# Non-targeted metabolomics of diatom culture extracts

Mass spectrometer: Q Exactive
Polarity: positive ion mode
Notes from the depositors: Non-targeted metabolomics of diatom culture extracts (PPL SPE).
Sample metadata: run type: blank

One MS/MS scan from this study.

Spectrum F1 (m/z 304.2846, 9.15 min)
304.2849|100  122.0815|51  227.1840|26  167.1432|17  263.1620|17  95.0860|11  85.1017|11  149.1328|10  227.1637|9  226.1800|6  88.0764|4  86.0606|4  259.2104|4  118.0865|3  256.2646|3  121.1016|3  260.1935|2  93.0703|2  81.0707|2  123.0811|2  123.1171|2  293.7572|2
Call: Best ion formula, uncertain: C17H38NO3+. (p = 0.58).
Peak formulas, by exact mass: 81.0707 C6H9+; 85.1017 C6H13+; 86.0606 C4H8NO+; 88.0764 C4H10NO+; 93.0703 C7H9+; 95.0860 C7H11+; 118.0865 C5H12NO2+; 121.1016 C9H13+; 122.0815 C4H12NO3+; 149.1328 C11H17+; 167.1432 C11H19O+; 256.2646 C16H34NO+ (CH4O2 lost); 304.2849 C17H38NO3+ (precursor)
